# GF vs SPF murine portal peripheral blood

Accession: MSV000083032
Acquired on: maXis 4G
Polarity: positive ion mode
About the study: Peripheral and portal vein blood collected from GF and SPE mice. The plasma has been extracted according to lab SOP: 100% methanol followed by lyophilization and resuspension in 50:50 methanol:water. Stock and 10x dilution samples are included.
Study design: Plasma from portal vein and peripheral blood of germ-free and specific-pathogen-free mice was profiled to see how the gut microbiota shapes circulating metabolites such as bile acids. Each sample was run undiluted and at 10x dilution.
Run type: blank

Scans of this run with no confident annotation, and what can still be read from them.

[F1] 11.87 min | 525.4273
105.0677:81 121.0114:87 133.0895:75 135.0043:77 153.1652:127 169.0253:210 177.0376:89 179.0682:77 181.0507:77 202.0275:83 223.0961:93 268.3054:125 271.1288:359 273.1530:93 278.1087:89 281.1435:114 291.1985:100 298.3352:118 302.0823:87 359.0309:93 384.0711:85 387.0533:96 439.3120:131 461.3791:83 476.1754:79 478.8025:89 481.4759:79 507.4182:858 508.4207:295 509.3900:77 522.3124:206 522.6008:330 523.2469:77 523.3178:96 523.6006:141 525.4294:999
Best ion formula, uncertain: C30H57N2O5+.

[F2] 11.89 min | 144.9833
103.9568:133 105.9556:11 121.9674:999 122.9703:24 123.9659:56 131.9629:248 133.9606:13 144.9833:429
Best ion formula, uncertain: C5H2N2NaS+. The call may need more than this one scan. Much of the strong signal is not assigned to this ion.

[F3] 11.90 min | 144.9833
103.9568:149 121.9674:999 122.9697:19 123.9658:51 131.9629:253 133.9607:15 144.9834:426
Best ion formula, uncertain: C5H2N2NaS+. The call may need more than this one scan. Much of the strong signal is not assigned to this ion.

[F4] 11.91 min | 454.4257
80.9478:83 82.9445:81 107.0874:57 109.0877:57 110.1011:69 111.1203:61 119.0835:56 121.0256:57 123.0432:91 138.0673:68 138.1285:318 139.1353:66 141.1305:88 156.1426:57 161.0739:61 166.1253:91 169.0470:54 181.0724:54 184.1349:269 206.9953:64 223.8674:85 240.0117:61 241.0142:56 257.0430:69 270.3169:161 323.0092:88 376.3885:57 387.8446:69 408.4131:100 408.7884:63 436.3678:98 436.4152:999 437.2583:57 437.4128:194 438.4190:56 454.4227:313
Best ion formula, uncertain: C28H56NO3+. (p = 0.55).
Annotated peaks: 138.1285: C9H16N+; 184.1349: C10H18NO2+; 270.3169: C18H40N+; 436.4152: C28H54NO2+ (H2O lost)

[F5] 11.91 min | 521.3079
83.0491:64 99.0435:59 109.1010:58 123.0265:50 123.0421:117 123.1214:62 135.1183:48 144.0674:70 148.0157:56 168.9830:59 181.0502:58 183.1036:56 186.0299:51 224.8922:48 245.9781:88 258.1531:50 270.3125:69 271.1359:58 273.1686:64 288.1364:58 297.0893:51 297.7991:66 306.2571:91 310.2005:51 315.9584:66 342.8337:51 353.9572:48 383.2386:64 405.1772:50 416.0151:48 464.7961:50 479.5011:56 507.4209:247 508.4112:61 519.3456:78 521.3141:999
No formula scored well. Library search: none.

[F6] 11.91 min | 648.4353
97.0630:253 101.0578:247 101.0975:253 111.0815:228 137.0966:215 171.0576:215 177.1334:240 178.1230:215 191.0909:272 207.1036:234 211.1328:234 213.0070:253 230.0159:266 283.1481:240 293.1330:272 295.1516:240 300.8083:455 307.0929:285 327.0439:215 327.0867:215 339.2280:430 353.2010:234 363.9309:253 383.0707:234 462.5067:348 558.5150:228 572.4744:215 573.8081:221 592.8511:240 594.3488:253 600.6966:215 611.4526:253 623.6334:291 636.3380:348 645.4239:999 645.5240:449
No formula scored well. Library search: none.

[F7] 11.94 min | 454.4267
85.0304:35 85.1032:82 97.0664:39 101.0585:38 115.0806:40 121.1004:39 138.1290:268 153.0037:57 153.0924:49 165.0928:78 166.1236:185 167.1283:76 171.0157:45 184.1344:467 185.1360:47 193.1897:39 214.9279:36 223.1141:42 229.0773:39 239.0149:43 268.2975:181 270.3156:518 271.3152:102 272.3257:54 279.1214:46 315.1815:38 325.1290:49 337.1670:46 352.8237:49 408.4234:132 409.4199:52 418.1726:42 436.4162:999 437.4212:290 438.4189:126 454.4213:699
Precursor loses CH2O2 to 408.4234. Candidate ion formulas, none certain: C28H56NO3+ 0.96. Top candidate: [M+H]+ of C28H55NO3. Assuming C28H56NO3+: peaks explained: 436.4162 C28H54NO2+, 408.4234 C27H54NO+, 270.3156 C18H40N+, 184.1344 C10H18NO2+, 166.1236 C10H16NO+, 165.0928 C10H13O2+, 153.0924 C9H13O2+, 138.1290 C9H16N+. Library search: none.

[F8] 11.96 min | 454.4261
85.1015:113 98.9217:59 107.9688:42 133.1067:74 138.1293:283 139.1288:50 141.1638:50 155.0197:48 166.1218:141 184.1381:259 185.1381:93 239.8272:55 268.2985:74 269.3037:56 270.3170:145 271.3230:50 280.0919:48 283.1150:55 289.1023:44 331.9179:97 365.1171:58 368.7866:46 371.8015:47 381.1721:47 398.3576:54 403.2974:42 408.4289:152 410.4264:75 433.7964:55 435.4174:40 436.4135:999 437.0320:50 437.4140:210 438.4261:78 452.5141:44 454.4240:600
No formula scored well. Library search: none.

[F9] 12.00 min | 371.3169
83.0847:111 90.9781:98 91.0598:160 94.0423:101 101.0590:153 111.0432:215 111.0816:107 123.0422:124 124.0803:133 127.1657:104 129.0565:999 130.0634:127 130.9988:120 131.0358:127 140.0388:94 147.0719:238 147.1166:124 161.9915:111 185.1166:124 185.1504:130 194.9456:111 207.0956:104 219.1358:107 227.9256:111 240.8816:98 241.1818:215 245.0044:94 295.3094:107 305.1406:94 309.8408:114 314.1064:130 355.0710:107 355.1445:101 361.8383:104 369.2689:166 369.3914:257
Best ion formula, uncertain: C22H43O4+. A better scan would help confirm this. Much of the strong signal is not assigned to this ion.

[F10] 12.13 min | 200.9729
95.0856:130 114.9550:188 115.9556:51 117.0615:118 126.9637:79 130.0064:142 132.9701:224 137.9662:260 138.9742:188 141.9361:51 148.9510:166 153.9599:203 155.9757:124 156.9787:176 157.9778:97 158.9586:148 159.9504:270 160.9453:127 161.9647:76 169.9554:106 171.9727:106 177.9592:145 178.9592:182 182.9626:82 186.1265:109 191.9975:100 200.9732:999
Likely inorganic or metal-containing ion. (p = 0.65)

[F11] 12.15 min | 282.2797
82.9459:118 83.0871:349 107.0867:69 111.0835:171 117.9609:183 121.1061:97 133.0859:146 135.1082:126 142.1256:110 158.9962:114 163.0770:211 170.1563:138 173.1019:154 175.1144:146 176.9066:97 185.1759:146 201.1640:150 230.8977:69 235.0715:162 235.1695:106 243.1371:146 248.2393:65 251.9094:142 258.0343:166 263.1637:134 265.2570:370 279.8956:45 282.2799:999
Best ion formula, uncertain: C18H36NO+. Much of the strong signal is not assigned to this ion.

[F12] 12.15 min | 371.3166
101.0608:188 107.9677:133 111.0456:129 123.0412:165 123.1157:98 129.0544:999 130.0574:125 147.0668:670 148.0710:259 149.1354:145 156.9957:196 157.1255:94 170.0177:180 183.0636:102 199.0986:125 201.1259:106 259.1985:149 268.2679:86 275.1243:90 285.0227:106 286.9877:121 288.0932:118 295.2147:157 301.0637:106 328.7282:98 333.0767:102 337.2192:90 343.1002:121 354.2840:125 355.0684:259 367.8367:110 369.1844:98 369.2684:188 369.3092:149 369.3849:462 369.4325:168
Best ion formula, uncertain: C22H43O4+. Much of the strong signal is not assigned to this ion.

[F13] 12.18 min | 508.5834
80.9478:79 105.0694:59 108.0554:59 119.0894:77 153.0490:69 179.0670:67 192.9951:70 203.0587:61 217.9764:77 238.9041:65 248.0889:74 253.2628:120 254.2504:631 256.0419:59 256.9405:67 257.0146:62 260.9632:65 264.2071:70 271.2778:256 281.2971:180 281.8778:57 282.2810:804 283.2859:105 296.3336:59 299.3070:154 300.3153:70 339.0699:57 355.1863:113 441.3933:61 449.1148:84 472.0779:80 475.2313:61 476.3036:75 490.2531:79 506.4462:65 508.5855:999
No formula scored well. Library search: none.

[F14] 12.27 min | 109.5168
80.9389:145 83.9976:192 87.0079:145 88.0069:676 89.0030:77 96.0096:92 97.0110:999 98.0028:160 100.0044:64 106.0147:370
No formula scored well. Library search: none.

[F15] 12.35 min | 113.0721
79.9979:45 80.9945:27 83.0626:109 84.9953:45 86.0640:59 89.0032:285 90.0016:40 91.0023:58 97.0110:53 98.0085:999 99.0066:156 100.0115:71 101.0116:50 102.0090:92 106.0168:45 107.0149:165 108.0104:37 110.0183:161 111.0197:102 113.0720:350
Precursor loses CH2O to 83.0626. No formula scored well. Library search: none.

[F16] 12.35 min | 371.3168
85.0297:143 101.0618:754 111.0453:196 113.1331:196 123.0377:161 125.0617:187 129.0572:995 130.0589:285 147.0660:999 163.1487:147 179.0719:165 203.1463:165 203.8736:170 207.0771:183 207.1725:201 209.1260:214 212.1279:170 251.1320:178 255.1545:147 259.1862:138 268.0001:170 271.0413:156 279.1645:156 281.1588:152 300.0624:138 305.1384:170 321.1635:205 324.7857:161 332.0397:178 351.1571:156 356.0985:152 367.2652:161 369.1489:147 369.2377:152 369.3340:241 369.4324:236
Best ion formula, uncertain: C22H43O4+. Much of the strong signal is not assigned to this ion.
